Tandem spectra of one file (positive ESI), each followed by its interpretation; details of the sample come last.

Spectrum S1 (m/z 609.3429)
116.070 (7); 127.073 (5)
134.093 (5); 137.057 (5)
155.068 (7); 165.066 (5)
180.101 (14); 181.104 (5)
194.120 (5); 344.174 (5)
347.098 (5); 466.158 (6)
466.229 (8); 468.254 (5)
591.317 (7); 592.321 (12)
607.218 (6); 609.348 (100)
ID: By mass alone: 116.070 C5H10NO2+. tR 4.0 min.

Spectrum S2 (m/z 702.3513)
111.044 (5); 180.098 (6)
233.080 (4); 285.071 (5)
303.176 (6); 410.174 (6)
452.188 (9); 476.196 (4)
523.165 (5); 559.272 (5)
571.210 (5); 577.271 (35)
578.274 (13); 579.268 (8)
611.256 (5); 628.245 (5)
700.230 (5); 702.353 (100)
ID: Formula candidates: C41H47F3N3O4+ (score 0.84, explains 92%). If right, neutral C41H46F3N3O4, [M+H]+. Assuming C41H47F3N3O4+: main product ions: 571.210 C34H30F3N2O3+, 233.080 C13H13O4+. tR 4.1 min.

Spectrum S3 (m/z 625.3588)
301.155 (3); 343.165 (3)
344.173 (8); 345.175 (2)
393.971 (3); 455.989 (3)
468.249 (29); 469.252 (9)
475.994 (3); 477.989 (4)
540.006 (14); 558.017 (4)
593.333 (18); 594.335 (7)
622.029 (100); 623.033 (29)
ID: The ion is C34H49N4O7+. This scan alone may not settle the call. Some main peaks are unassigned, so the spectrum may be mixed. tR 4.1 min.

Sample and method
Organism: Homo sapiens
Mass spectrometer: maXis
Preparation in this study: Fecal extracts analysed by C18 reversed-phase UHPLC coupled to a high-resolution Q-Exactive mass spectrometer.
Clinical group: Crohn's disease
Material: feces
Project: IBD Severity Part 2 Human Samples
Accession: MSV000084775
